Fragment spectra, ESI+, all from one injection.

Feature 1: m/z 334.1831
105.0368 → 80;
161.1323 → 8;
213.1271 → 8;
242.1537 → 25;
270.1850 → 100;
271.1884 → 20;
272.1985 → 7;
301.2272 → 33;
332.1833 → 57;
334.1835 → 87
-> By mass alone: 161.1323 C12H17+. RT = 7.3 min

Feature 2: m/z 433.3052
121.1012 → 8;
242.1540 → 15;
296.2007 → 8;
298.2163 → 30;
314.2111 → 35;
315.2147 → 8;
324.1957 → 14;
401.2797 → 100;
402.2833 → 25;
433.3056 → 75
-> Losses from the precursor: CH4O to 401.2797. Candidate ion formulas, none certain: C25H41N2O4+ 0.41. RT = 7.3 min

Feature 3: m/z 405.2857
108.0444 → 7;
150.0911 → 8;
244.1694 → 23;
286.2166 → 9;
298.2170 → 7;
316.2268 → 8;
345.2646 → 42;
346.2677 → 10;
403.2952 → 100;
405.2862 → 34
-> Losses from the precursor: C2H4O2 to 345.2646. By mass alone: 150.0911 C9H12NO+, 108.0444 C6H6NO+. RT = 7.4 min

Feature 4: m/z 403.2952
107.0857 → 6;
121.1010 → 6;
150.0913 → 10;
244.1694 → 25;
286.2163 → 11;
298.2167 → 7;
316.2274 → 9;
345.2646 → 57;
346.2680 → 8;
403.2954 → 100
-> By mass alone: 150.0913 C9H12NO+, 107.0857 C8H11+. RT = 7.4 min

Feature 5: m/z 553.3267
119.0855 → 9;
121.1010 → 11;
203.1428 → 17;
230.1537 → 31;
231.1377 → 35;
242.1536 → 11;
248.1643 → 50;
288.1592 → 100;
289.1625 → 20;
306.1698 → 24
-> Best ion formula, uncertain: C32H45N2O6+. Estimated probability 0.65. RT = 7.5 min.
Assigned peaks: 119.0855 C9H11+ | 203.1428 C14H19O+ | 230.1537 C15H20NO+ | 231.1377 C15H19O2+ | 242.1536 C16H20NO+ | 248.1643 C15H22NO2+ | 288.1592 C17H22NO3+ | 306.1698 C17H24NO4+

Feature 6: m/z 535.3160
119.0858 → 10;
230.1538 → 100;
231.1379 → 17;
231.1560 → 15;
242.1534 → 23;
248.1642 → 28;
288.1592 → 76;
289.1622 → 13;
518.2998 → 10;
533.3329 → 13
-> By mass alone: 119.0858 C9H11+. RT = 7.5 min

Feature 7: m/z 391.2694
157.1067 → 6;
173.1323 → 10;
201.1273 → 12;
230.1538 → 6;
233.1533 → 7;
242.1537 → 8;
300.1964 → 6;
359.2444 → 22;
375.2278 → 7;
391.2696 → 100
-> Losses from the precursor: CH4O to 359.2444. By mass alone: 173.1323 C13H17+. Candidate ion formulas, none certain: C21H35N4O3+ 0.25. RT = 7.5 min

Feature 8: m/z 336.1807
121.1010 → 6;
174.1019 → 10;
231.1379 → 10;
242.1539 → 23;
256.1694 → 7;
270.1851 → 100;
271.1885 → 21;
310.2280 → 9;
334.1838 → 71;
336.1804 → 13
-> By mass alone: 174.1019 C10H12N3+. RT = 7.6 min

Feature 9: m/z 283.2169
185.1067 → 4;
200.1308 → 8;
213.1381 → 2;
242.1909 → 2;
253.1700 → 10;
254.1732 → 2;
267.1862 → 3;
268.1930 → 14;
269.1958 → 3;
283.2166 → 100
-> Likely formula C19H26N2 ([M+H]+, ion C19H27N2+). Estimated probability 0.85. RT = 7.6 min.
Assigned peaks: 185.1067 C12H13N2+ | 200.1308 C13H16N2+• | 213.1381 C14H17N2+ | 242.1909 C17H24N+ | 253.1700 C17H21N2+ | 267.1862 C18H23N2+ | 268.1930 C18H24N2+• | 283.2166 C19H27N2+ precursor

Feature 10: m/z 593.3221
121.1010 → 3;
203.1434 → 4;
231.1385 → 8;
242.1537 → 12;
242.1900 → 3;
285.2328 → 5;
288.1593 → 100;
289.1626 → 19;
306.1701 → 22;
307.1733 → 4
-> Best ion formula, uncertain: C34H45N2O7+. Estimated probability 0.51. RT = 7.6 min.
Assigned peaks: 203.1434 C14H19O+ | 231.1385 C15H19O2+ | 242.1537 C16H20NO+ | 285.2328 C19H29N2+ | 288.1593 C17H22NO3+ | 306.1701 C17H24NO4+

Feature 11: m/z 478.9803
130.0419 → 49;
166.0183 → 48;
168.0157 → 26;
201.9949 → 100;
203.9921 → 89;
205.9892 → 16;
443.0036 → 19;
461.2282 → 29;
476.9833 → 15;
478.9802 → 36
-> Losses from the precursor: HCl to 443.0036. RT = 7.6 min

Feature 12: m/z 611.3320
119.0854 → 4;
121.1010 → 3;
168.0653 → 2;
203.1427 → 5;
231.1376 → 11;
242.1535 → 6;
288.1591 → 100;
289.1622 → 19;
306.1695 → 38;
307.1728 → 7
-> Best ion formula, uncertain: C34H47N2O8+. Estimated probability 0.51. RT = 7.6 min.
Assigned peaks: 203.1427 C14H19O+ | 231.1376 C15H19O2+ | 242.1535 C16H20NO+ | 288.1591 C17H22NO3+ | 306.1695 C17H24NO4+

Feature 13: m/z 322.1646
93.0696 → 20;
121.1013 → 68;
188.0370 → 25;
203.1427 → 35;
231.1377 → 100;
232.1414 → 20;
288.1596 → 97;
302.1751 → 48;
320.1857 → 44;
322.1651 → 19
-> Candidate ion formulas, none certain: C17H24NO5+ 0.65. The first would be C17H23NO5 as [M+H]+. If C17H24NO5+: peaks explained: 231.1377 C15H19O2+, 203.1427 C14H19O+, 93.0696 C7H9+. RT = 7.7 min

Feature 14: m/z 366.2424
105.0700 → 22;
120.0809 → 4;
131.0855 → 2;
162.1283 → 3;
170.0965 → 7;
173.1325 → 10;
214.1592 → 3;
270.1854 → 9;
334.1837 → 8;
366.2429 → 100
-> Best ion formula, uncertain: C24H32NO2+. Estimated probability 0.65. RT = 7.7 min.
Chance of each structure for C24H31NO2 [M+H]+: 14% COC(=O)C1(C)CCC2C3=C1CCC(C)C3(C)CC1c3ccccc3NC21 | 86% something else
Assigned peaks: 105.0700 C8H9+ | 120.0809 C8H10N+ | 131.0855 C10H11+ | 162.1283 C11H16N+ | 170.0965 C12H12N+ | 173.1325 C13H17+ | 214.1592 C15H20N+ | 270.1854 C18H24NO+ | 366.2429 C24H32NO2+ precursor

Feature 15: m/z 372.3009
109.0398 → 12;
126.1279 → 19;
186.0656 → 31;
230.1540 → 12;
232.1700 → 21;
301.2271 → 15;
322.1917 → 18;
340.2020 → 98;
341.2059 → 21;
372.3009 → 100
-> By mass alone: 126.1279 C8H16N+, 109.0398 C5H5N2O+. RT = 7.8 min

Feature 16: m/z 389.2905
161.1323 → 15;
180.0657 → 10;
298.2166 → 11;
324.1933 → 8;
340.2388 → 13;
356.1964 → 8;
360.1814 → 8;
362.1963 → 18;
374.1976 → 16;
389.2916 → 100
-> By mass alone: 161.1323 C12H17+. RT = 7.9 min

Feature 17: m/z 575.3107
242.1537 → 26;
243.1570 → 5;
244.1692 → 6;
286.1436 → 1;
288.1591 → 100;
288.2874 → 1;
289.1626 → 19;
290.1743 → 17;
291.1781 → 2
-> Best ion formula, uncertain: C34H43N2O6+. Estimated probability 0.61. RT = 7.9 min.
Assigned peaks: 242.1537 C16H20NO+ | 244.1692 C16H22NO+ | 288.1591 C17H22NO3+ | 290.1743 C17H24NO3+

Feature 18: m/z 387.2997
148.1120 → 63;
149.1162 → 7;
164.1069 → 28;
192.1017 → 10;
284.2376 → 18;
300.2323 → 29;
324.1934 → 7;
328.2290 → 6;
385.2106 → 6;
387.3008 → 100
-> Candidate ion formulas, none certain: C24H39N2O2+ 0.61. The first would be C24H38N2O2 as [M+H]+. If C24H39N2O2+: main product ions: 300.2323 C20H30NO+, 284.2376 C20H30N+, 192.1017 C11H14NO2+, 164.1069 C10H14NO+, 148.1120 C10H14N+. RT = 7.9 min

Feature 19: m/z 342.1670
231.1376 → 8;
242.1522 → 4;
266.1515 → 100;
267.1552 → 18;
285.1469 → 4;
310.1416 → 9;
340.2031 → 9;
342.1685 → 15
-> Likely formula C18H25NO4 ([M+Na]+, ion C18H25NNaO4+). Estimated probability 0.73. RT = 7.9 min.
Assigned peaks: 231.1376 C15H19O2+ | 266.1515 C16H21NNaO+ | 285.1469 C16H22NaO3+ | 310.1416 C17H21NNaO3+ | 342.1685 C18H25NNaO4+ precursor

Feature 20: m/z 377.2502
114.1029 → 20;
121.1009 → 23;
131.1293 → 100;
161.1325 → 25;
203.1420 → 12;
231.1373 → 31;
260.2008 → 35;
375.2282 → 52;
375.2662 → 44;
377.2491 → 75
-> By mass alone: 161.1325 C12H17+, 131.1293 C5H15N4+. RT = 8.0 min

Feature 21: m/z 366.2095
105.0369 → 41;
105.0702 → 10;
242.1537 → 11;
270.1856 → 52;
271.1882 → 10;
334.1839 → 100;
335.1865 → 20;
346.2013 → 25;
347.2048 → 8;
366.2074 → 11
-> Losses from the precursor: CH4O to 334.1839. Candidate ion formulas, none certain: C20H32NO3S+ 0.58. The first would be C20H31NO3S as [M+H]+. If C20H32NO3S+: fragment formulas: 334.1839 C19H28NO2S+, 270.1856 C18H24NO+, 242.1537 C16H20NO+, 105.0702 C8H9+, 105.0369 C4H9OS+. RT = 8.0 min

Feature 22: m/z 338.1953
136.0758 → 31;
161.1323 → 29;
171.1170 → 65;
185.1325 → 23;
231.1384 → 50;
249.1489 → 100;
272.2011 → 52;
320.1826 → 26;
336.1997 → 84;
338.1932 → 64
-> By mass alone: 171.1170 C13H15+, 161.1323 C12H17+, 136.0758 C8H10NO+. Possible markers: 136.0758 (tyrosine immonium). RT = 8.1 min

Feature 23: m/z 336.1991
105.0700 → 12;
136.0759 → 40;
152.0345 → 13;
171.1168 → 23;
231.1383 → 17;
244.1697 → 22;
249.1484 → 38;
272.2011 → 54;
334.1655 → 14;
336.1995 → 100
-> By mass alone: 171.1168 C13H15+, 136.0759 C8H10NO+, 105.0700 C8H9+. Possible markers: 136.0759 (tyrosine immonium). RT = 8.1 min

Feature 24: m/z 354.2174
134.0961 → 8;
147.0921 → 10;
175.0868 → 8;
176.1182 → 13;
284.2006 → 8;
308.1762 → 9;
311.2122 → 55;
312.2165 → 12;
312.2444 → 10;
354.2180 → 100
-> Losses from the precursor: HNCO to 311.2122, C2H6O to 308.1762. By mass alone: 147.0921 C9H11N2+, 134.0961 C9H12N+. Candidate ion formulas, none certain: C21H28N3O2+ 0.34. RT = 8.1 min

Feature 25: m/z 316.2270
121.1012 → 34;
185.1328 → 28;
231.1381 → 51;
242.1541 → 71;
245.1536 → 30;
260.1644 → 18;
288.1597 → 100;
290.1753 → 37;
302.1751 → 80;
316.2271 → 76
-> Losses from the precursor: C4H8 to 260.1644. RT = 8.2 min

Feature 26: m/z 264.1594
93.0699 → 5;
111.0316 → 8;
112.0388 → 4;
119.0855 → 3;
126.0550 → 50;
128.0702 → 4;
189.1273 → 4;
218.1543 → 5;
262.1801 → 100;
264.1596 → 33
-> Likely formula C15H21NO3 ([M+H]+, ion C15H22NO3+). RT = 8.2 min

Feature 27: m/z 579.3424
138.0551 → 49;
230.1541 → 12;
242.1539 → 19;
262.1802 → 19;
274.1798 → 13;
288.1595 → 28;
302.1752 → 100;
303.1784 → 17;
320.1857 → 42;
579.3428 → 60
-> Best ion formula, uncertain: C34H47N2O6+. Estimated probability 0.65. RT = 8.3 min.
Assigned peaks: 138.0551 C7H8NO2+ | 230.1541 C15H20NO+ | 242.1539 C16H20NO+ | 262.1802 C16H24NO2+ | 274.1798 C17H24NO2+ | 288.1595 C17H22NO3+ | 302.1752 C18H24NO3+ | 320.1857 C18H26NO4+ | 579.3428 C34H47N2O6+ precursor

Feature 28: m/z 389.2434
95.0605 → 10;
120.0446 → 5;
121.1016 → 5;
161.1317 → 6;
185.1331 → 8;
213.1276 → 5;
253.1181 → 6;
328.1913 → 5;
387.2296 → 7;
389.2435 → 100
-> By mass alone: 95.0605 C5H7N2+. RT = 8.3 min

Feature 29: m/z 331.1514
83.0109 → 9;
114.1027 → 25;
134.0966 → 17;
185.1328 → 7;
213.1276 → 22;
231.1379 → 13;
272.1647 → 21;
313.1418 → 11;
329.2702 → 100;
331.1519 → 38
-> Best ion formula, uncertain: C17H24NaO5+. This ion alone may not settle the call. Much of the strong signal is not assigned to this ion. RT = 8.3 min

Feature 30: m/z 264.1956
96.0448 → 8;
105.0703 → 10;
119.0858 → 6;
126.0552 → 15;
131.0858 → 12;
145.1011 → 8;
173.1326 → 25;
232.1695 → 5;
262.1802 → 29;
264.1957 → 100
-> Likely formula C16H25NO2 ([M+H]+, ion C16H26NO2+). Estimated probability 0.84. RT = 8.3 min.
Assigned peaks: 96.0448 C5H6NO+ | 105.0703 C8H9+ | 119.0858 C9H11+ | 126.0552 C6H8NO2+ | 131.0858 C10H11+ | 145.1011 C11H13+ | 173.1326 C13H17+ | 232.1695 C15H22NO+ | 264.1957 C16H26NO2+ precursor

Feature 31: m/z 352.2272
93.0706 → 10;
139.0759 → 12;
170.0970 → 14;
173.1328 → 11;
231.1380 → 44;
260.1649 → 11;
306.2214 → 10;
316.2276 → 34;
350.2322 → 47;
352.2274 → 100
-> Losses from the precursor: CH2O2 to 306.2214. By mass alone: 173.1328 C13H17+, 170.0970 C12H12N+, 139.0759 C8H11O2+. RT = 8.4 min

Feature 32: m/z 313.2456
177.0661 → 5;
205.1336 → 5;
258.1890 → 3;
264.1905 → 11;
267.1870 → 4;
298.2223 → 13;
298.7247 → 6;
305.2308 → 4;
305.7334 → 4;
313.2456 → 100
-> Unassigned. RT = 8.5 min

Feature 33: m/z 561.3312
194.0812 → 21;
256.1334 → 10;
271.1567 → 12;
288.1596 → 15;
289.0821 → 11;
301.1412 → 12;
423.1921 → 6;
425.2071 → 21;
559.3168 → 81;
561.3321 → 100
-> Best ion formula, uncertain: C34H45N2O5+. RT = 8.5 min

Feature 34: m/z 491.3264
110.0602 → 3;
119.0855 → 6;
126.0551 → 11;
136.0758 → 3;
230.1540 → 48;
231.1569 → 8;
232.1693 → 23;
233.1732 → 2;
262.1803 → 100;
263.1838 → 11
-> Best ion formula, uncertain: C31H43N2O3+. Estimated probability 0.58. RT = 8.5 min.
Assigned peaks: 119.0855 C9H11+ | 126.0551 C6H8NO2+ | 230.1540 C15H20NO+ | 232.1693 C15H22NO+ | 262.1803 C16H24NO2+

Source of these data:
Species: Dysidea (sponge)
Study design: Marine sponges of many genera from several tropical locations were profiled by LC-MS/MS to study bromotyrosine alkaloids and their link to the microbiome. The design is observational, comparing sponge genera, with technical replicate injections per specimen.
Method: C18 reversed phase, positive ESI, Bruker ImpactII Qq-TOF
Extract: dichloromethane-methanol (1:1)
Setting: Solomon Islands
Material: frozen sponge tissue
Study: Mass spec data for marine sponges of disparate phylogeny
